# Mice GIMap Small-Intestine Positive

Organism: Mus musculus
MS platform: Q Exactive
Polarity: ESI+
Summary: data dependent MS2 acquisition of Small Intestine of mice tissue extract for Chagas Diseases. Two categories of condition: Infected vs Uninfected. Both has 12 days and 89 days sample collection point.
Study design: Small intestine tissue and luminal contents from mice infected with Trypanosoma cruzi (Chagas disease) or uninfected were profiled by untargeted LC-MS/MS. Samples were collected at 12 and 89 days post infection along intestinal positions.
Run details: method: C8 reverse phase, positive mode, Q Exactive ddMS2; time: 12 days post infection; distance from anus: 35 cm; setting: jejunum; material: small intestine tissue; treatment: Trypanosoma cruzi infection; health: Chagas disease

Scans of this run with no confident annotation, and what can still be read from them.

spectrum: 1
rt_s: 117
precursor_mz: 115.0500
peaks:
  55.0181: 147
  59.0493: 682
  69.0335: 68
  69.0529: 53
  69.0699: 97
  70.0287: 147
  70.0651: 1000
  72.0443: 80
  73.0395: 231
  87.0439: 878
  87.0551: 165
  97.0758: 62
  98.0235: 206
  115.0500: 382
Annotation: Ion C4H7N2O2+, likely [M+H]+ of C4H6N2O2; structure open.

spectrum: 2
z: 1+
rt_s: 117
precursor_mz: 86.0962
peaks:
  53.0025: 14
  56.9650: 11
  57.0575: 27
  58.0654: 28  # C3H8N+ (loss of C2H4)
  68.0494: 12
  69.0335: 54
  69.0699: 143  # C5H9+ (loss of NH3)
  86.0963: 1000  # C5H12N+ precursor
Annotation: Ion C5H12N+, likely [M+H]+ of C5H11N; structure open.
Structure candidates for C5H11N [M+H]+, most likely first: 0.05 pentan-2-imine, CCCC(C)=N; 0.05 Piperidine, C1CCNCC1; 0.90 not listed

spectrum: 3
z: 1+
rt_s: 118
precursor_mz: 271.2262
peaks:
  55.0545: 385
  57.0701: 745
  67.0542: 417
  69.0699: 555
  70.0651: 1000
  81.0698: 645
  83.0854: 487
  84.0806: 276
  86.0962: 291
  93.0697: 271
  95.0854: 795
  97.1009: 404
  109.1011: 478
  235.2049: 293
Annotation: Mass differences fit 2 H2O to 235.2049. Fragments with one fitting formula: 109.1011 C8H13+, 97.1009 C7H13+, 95.0854 C7H11+, 83.0854 C6H11+, 81.0698 C6H9+, 70.0651 C4H8N+, 69.0699 C5H9+, 67.0542 C5H7+, 57.0701 C4H9+, 55.0545 C4H7+. Possible markers: 70.0651 (proline immonium). No formula scored well. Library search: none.

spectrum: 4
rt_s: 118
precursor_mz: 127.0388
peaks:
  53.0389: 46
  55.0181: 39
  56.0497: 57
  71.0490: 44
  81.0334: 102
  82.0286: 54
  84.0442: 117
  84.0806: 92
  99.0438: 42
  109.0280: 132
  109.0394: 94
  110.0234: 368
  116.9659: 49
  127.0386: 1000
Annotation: Mass differences fit H2O to 109.0280, CO to 99.0438, CH2O2 to 81.0334, C2H2O3 to 53.0389. Fragments with one fitting formula: 109.0280 C6H5O2+, 99.0438 C5H7O2+, 82.0286 C4H4NO+, 81.0334 C5H5O+, 71.0490 C4H7O+, 55.0181 C3H3O+, 53.0389 C4H5+. No formula scored well. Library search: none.

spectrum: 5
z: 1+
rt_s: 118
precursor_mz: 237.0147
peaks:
  61.0108: 562  # C2H5S+
  69.0698: 53
  70.0651: 61
  81.0698: 42
  84.0805: 63
  86.0057: 111  # C3H4NS+
  86.0963: 42
  95.0855: 44
  120.0806: 66
  152.0162: 245  # C7H6NOS+ (loss of C3H3NS)
  177.0114: 774  # C8H5N2OS+ (loss of C2H4S)
  191.0273: 44  # C9H7N2OS+ (loss of CH2S)
  193.9733: 51
  237.0148: 1000  # C10H9N2OS2+ precursor
Annotation: [M+H]+ of C10H8N2OS2; best candidate, uncertain: 2-(4,5-dihydro-1,3-thiazol-2-yl)-1,3-benzothiazol-6-ol, Oc1ccc2nc(C3=NCCS3)sc2c1. Class: Benzothiazoles.
Structure candidates for C10H8N2OS2 [M+H]+, most likely first: 0.52 2-(4,5-dihydro-1,3-thiazol-2-yl)-1,3-benzothiazol-6-ol, Oc1ccc2nc(C3=NCCS3)sc2c1; 0.04 2-(4,5-dihydro-1,3-thiazol-2-yl)-1,2-benzothiazol-3-one, O=c1c2ccccc2sn1C1=NCCS1; 0.04 2-(4,5-dihydro-1,3-thiazol-2-yl)-1,3-benzothiazol-4-ol, Oc1cccc2sc(C3=NCCS3)nc12; 0.40 not listed

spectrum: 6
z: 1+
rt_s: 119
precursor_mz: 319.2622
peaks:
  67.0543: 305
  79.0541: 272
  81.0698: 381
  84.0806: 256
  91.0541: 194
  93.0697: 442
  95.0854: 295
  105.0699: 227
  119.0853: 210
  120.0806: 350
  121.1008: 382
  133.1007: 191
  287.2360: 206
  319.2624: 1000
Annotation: Mass differences fit CH4O to 287.2360. Fragments with one fitting formula: 133.1007 C10H13+, 121.1008 C9H13+, 119.0853 C9H11+, 105.0699 C8H9+, 95.0854 C7H11+, 93.0697 C7H9+, 91.0541 C7H7+, 84.0806 C5H10N+, 81.0698 C6H9+, 79.0541 C6H7+, 67.0543 C5H7+. Possible markers: 91.0541 (benzyl or tropylium), 84.0806 (lysine or pipecolate immonium). No formula scored well. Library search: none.

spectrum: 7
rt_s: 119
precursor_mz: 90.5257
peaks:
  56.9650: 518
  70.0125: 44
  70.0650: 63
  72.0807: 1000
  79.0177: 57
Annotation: No formula scored well. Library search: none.

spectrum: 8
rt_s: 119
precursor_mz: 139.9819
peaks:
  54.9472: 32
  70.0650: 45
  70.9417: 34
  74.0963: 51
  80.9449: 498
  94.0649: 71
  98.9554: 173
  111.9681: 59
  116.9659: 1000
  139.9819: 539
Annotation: Reads as inorganic or metal-containing ion.

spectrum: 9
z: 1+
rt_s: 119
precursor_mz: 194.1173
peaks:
  58.0653: 240  # C3H8N+
  103.0540: 31
  105.0696: 44  # C8H9+ (loss of C3H7NO2)
  107.0490: 183  # C7H7O+ (loss of C4H9NO)
  120.0805: 292  # C8H10N+ (loss of C3H6O2)
  135.0438: 942  # C8H7O2+ (loss of C3H9N)
  148.0755: 50  # C9H10NO+ (loss of C2H6O)
  148.1118: 67  # C10H14N+ (loss of CH2O2)
  165.9864: 29
  170.9137: 46
  170.9731: 33
  188.9244: 37
  194.1171: 1000  # C11H16NO2+ precursor
Annotation: [M]+ of C11H16NO2; a weak lead is (4-carboxyphenyl)methyl-trimethylazanium, C[N+](C)(C)Cc1ccc(C(=O)O)cc1 or something close to it.
Structure candidates for C11H16NO2 [M]+, most likely first: 0.39 (4-carboxyphenyl)methyl-trimethylazanium, C[N+](C)(C)Cc1ccc(C(=O)O)cc1; 0.06 (3-carboxyphenyl)methyl-trimethylazanium, C[N+](C)(C)Cc1cccc(C(=O)O)c1; 0.55 not listed

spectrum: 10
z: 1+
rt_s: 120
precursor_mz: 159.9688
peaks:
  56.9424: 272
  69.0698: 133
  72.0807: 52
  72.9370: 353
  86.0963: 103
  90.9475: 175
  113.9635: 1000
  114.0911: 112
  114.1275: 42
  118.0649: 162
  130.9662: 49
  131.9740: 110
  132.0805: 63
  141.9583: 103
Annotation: Reads as inorganic or metal-containing ion.

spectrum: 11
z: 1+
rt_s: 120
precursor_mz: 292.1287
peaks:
  60.0446: 452  # C2H6NO+
  70.0651: 521  # C4H8N+
  72.0807: 179  # C4H10N+
  84.0443: 146  # C4H6NO+
  84.0806: 234  # C5H10N+
  86.0962: 219  # C5H12N+
  121.0283: 246  # C7H5O2+
  132.0807: 176  # C9H10N+
  146.0598: 596  # C9H8NO+
  147.0437: 152  # C9H7O2+
  188.0703: 1000  # C11H10NO2+
  205.0968: 574  # C11H13N2O2+ (loss of C3H5NO2)
  274.0918: 180
  292.1290: 325  # C14H18N3O4+ precursor
Annotation: [M+H]+ of C14H17N3O4; probably NC(CO)C(=O)NC(Cc1c[nH]c2ccccc12)C(=O)O or a near isomer. Class: Carboxylic acids and derivatives.
Structure candidates for C14H17N3O4 [M+H]+, most likely first: 0.71 NC(CO)C(=O)NC(Cc1c[nH]c2ccccc12)C(=O)O; 0.29 not listed

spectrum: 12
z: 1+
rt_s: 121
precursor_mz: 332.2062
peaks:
  70.0651: 316  # C4H8N+
  72.0807: 176  # C4H10N+
  84.0443: 217  # C4H6NO+
  84.0807: 161  # C5H10N+
  86.0963: 1000  # C5H12N+
  102.0548: 102  # C4H8NO2+
  110.0709: 127
  132.1017: 101  # C6H14NO2+
  136.0613: 76
  173.0917: 83
  201.0864: 111
  203.1388: 141
  243.1331: 78
  314.0838: 283
Annotation: Tentative composition C16H30NO6+. This scan alone may not settle the call.

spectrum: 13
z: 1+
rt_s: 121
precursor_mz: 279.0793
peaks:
  70.0650: 112  # C4H8N+
  86.0057: 448  # C3H4NS+
  100.0213: 111  # C4H6NS+
  120.0805: 96  # C8H10N+
  132.0111: 693  # C4H6NO2S+ (piece *C1NC(C(=O)O)CS1)
  134.0598: 156  # C8H8NO+ (piece *c1c[nH]c2ccc(O)cc12)
  146.0268: 88  # C5H8NO2S+ (piece *CC1NC(C(=O)O)CS1)
  146.0597: 117  # C9H8NO+ (piece *Cc1c[nH]c2ccc(O)cc12)
  148.0753: 1000  # C9H10NO+ (piece *Cc1c[nH]c2ccc(O)cc12)
  149.0230: 117  # C8H5O3+
  174.0783: 107  # C10H10N2O+•
  190.0318: 333  # C10H8NOS+ (loss of C3H7NO2)
  192.0474: 95  # C10H10NOS+ (loss of C3H5NO2)
  279.0774: 83  # C13H15N2O3S+ precursor
Annotation: [M+H]+ of C13H14N2O3S, probably O=C(O)C1CSC(Cc2c[nH]c3ccc(O)cc23)N1. Class: Carboxylic acids and derivatives.
Structure candidates for C13H14N2O3S [M+H]+, most likely first: 0.72 O=C(O)C1CSC(Cc2c[nH]c3ccc(O)cc23)N1; 0.28 not listed

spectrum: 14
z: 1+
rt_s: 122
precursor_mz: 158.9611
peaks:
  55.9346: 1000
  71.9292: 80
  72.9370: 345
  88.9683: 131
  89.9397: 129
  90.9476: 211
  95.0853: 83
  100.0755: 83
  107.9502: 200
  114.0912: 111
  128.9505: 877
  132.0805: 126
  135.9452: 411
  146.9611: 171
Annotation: Reads as inorganic or metal-containing ion.

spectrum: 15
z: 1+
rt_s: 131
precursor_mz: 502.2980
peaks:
  56.0497: 93  # C3H6N+
  70.0651: 1000  # C4H8N+
  72.0807: 212  # C4H10N+
  74.0599: 339  # C3H8NO+
  84.0443: 171  # C4H6NO+
  84.0807: 244  # C5H10N+
  86.0963: 628  # C5H12N+
  110.0711: 84  # C5H8N3+
  116.0704: 101  # C5H10NO2+
  129.1020: 134  # C6H13N2O+
  158.0920: 73  # C6H12N3O2+
  175.1187: 131  # C6H15N4O2+
  187.1438: 97  # C9H19N2O2+
  502.2984: 587  # C21H40N7O7+ precursor
Annotation: Tentative composition C21H40N7O7+. This ion alone may not settle the call.

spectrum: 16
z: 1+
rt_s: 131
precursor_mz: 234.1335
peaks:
  57.0701: 38
  67.0542: 41  # C5H7+
  72.0443: 69  # C3H6NO+
  85.0646: 66  # C5H9O+
  87.0439: 58  # C4H7O2+
  88.0391: 112  # C3H6NO2+
  104.0704: 1000  # C4H10NO2+
  124.0755: 75  # C7H10NO+
  130.0497: 52  # C5H8NO3+
  184.0965: 64  # C9H14NO3+ (loss of CH6O2)
  198.1121: 39
  202.1070: 110  # C9H16NO4+ (loss of CH4O)
  216.1227: 122  # C10H18NO4+ (loss of H2O)
  234.1330: 215  # C10H20NO5+ precursor
Annotation: [M+H]+ of C10H19NO5; best candidate, uncertain: Methyl pantothenate, COC(=O)CCNC(=O)C(O)C(C)(C)CO. Class: Carboxylic acids and derivatives.
Structure candidates for C10H19NO5 [M+H]+, most likely first: 0.65 Methyl pantothenate, COC(=O)CCNC(=O)C(O)C(C)(C)CO; 0.35 not listed

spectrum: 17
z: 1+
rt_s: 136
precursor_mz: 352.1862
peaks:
  70.0651: 115  # C4H8N+
  72.0807: 262  # C4H10N+
  84.0806: 58  # C5H10N+
  86.0963: 315  # C5H12N+
  91.0541: 175  # C7H7+
  119.0490: 135  # C8H7O+
  120.0806: 122  # C8H10N+
  132.1018: 98  # C6H14NO2+
  136.0755: 1000  # C8H10NO+
  143.1177: 78  # C7H15N2O+
  166.0859: 63  # C9H12NO2+
  187.1075: 57  # C8H15N2O3+
  189.1231: 86  # C8H17N2O3+
  221.0918: 160  # C11H13N2O3+
Annotation: [M+H]+ of C17H25N3O5; a weak lead is Tyr-Gly-Leu, CC(C)CC(NC(=O)CNC(=O)C(N)Cc1ccc(O)cc1)C(=O)O or something close to it.
Structure candidates for C17H25N3O5 [M+H]+, most likely first: 0.24 Tyr-Gly-Leu, CC(C)CC(NC(=O)CNC(=O)C(N)Cc1ccc(O)cc1)C(=O)O; 0.07 Tyr-Gly-Ile, CCC(C)C(NC(=O)CNC(=O)C(N)Cc1ccc(O)cc1)C(=O)O; 0.69 not listed

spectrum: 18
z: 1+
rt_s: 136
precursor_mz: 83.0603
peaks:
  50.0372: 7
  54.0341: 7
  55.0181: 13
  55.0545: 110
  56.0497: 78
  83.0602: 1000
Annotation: Ion C4H7N2+, likely [M+H]+ of C4H6N2; structure open.

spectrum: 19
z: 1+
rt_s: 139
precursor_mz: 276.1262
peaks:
  56.0497: 120  # C3H6N+
  58.9951: 137  # C2H3S+
  67.0542: 114  # C5H7+
  86.0057: 148  # C3H4NS+
  91.0541: 78  # C7H7+
  93.0697: 155  # C7H9+
  97.0105: 163  # C5H5S+
  109.1010: 117  # C8H13+
  132.0112: 156  # C4H6NO2S+
  154.1223: 155  # C9H16NO+
  212.1099: 192  # C11H18NOS+ (loss of CH2O2 + H2O)
  230.1203: 141  # C11H20NO2S+ (loss of CH2O2)
  258.1153: 148  # C12H20NO3S+ (loss of H2O)
  276.1258: 1000  # C12H22NO4S+ precursor
Annotation: [M+H]+ of C12H21NO4S; best candidate, uncertain: 2-(7-carboxyheptyl)-1,3-thiazolidine-4-carboxylic acid, O=C(O)CCCCCCCC1NC(C(=O)O)CS1. Class: Carboxylic acids and derivatives.
Structure candidates for C12H21NO4S [M+H]+, most likely first: 0.68 2-(7-carboxyheptyl)-1,3-thiazolidine-4-carboxylic acid, O=C(O)CCCCCCCC1NC(C(=O)O)CS1; 0.32 not listed

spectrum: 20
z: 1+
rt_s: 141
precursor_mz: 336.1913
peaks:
  70.0651: 152  # C4H8N+
  72.0807: 87  # C4H10N+
  84.0806: 41  # C5H10N+
  86.0963: 1000  # C5H12N+
  120.0806: 596  # C8H10N+
  136.0616: 110
  143.1177: 781  # C7H15N2O+
  148.0614: 37
  166.0860: 351  # C9H12NO2+
  171.1125: 198  # C8H15N2O2+
  204.1240: 97
Annotation: [M+H]+ of C17H25N3O4; a weak lead is Gly-Leu-Phe, CC(C)CC(NC(=O)CN)C(=O)NC(Cc1ccccc1)C(=O)O or something close to it.
Structure candidates for C17H25N3O4 [M+H]+, most likely first: 0.22 Gly-Ile-Phe, CCC(C)C(NC(=O)CN)C(=O)NC(Cc1ccccc1)C(=O)O; 0.19 Gly-Leu-Phe, CC(C)CC(NC(=O)CN)C(=O)NC(Cc1ccccc1)C(=O)O; 0.59 not listed

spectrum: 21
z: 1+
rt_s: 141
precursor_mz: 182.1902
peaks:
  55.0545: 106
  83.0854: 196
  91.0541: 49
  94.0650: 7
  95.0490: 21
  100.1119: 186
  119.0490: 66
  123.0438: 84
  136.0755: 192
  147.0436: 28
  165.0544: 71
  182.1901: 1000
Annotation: The ion is C12H24N+.

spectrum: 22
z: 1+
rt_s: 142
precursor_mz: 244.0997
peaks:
  67.0542: 43  # C5H7+
  70.0651: 34
  84.0442: 92  # C4H6NO+
  95.0490: 35
  95.0853: 89  # C7H11+
  96.0806: 75  # C6H10N+
  112.0504: 33
  123.0802: 1000  # C8H11O+
  124.0755: 82  # C7H10NO+
  156.1018: 42  # C8H14NO2+ (loss of C3H4OS)
  170.0809: 123  # C8H12NO3+ (loss of C3H6S)
  198.1124: 46  # C10H16NO3+ (loss of CH2S)
  202.1068: 43
Annotation: Tentative composition C11H18NO3S+. This ion alone may not settle the call.

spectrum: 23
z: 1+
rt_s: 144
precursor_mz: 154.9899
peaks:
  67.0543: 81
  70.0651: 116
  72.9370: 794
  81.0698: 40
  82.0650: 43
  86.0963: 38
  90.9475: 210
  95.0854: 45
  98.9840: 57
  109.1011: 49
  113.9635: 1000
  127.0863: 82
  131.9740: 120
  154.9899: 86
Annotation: Reads as inorganic or metal-containing ion.

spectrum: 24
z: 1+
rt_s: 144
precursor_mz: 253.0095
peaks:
  58.9952: 50  # C2H3S+
  164.0162: 56  # C8H6NOS+ (loss of C2H3NOS)
  177.0114: 1000  # C8H5N2OS+ (loss of C2H4OS)
  207.9882: 147  # C9H6NOS2+ (loss of CH3NO)
  225.0147: 115  # C9H9N2OS2+ (loss of CO)
  235.9830: 106  # C10H6NO2S2+ (loss of NH3)
  253.0095: 569  # C10H9N2O2S2+ precursor
Annotation: [M+H]+ of C10H8N2O2S2; best candidate, uncertain: Oc1ccc2nc(C3=NC(O)CS3)sc2c1. Class: Benzothiazoles.
Structure candidates for C10H8N2O2S2 [M+H]+, most likely first: 0.63 Oc1ccc2nc(C3=NC(O)CS3)sc2c1; 0.03 Oc1cccc2sc(C3=NC(O)CS3)nc12 (in silico); 0.34 not listed

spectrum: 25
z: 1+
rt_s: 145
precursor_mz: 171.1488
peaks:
  55.0545: 223  # C4H7+
  69.0699: 67  # C5H9+
  72.0443: 643  # C3H6NO+ (loss of C6H13N)
  72.0807: 303  # C4H10N+ (loss of C5H9NO)
  83.0854: 199  # C6H11+ (loss of C3H8N2O)
  84.0442: 1000  # C4H6NO+ (loss of C5H13N)
  86.0963: 208  # C5H12N+ (loss of C4H7NO)
  89.0707: 541  # C3H9N2O+ (loss of C6H10)
  98.0962: 118  # C6H12N+ (loss of C3H7NO)
  126.0547: 64
  126.0911: 128  # C7H12NO+ (loss of C2H7N)
  130.0497: 651
  143.1176: 97  # C7H15N2O+ (loss of C2H4)
  171.1488: 664  # C9H19N2O+ precursor
Annotation: Ion C9H19N2O+, likely [M+H]+ of C9H18N2O; structure open.
Structure candidates for C9H18N2O [M+H]+, most likely first: 0.20 3-Cyclohexyl-1,1-dimethylurea, CN(C)C(=O)NC1CCCCC1; 0.80 not listed

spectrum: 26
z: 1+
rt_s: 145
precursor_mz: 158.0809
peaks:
  56.0497: 197  # C3H6N+
  69.0698: 142  # C5H9+ (loss of C2H3NO3)
  70.0651: 496  # C4H8N+ (loss of C3H4O3)
  84.0442: 183  # C4H6NO+ (loss of C3H6O2)
  84.0806: 230  # C5H10N+ (loss of C2H2O3)
  86.0962: 249  # C5H12N+ (loss of C2O3)
  98.0599: 192  # C5H8NO+ (loss of C2H4O2)
  106.9917: 229
  112.0755: 864  # C6H10NO+ (loss of CH2O2)
  112.1118: 1000
  116.0704: 140  # C5H10NO2+ (loss of C2H2O)
  125.0023: 170
  140.0702: 136  # C7H10NO2+ (loss of H2O)
  158.0807: 424  # C7H12NO3+ precursor
Annotation: The ion is C7H12NO3+.

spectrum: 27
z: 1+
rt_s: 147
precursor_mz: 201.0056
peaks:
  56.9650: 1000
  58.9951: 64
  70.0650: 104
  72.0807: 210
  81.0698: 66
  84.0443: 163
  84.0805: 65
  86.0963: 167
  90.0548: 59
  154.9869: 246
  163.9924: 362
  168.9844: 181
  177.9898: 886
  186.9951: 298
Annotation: Fragments with one fitting formula: 84.0443 C4H6NO+. Possible markers: 84.0443 (glutamate or glutamine fragment). No formula scored well. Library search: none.

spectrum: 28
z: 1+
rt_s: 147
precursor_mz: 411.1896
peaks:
  70.0651: 130  # C4H8N+
  72.0807: 113  # C4H10N+
  84.0806: 87  # C5H10N+
  86.0963: 92  # C5H12N+
  89.0383: 50  # C7H5+
  117.0332: 182  # C8H5O+
  119.0490: 101  # C8H7O+ (piece *C=Cc1ccc(O)cc1)
  145.0282: 566  # C9H5O2+
  147.0438: 536  # C9H7O2+ coumaroyl acylium
  149.0596: 69  # C9H9O2+
  177.0543: 1000  # C10H9O3+ feruloyl acylium
  235.1439: 298  # C13H19N2O2+ (piece *NCCCCNC(=O)C=Cc1ccc(O)cc1)
  265.1542: 249  # C14H21N2O3+
  411.1886: 68  # C23H27N2O5+ precursor
Annotation: [M+H]+ of C23H26N2O5, probably COc1cc(C=CC(=O)NCCCCNC(=O)C=Cc2ccc(O)cc2)ccc1O. Class: Cinnamic acids and derivatives.
Structure candidates for C23H26N2O5 [M+H]+, most likely first: 0.73 COc1cc(C=CC(=O)NCCCCNC(=O)C=Cc2ccc(O)cc2)ccc1O; 0.04 Coumaroyl feruloylputrescine, COc1cc(C=CC(=O)N(CCCCN)C(=O)C=Cc2ccc(O)cc2)ccc1O; 0.23 not listed

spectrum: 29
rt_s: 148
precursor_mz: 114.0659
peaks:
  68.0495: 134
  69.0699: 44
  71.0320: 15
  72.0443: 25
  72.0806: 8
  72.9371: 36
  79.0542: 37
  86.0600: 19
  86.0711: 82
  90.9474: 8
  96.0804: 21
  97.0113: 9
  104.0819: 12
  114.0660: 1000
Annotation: The ion is C4H8N3O+.
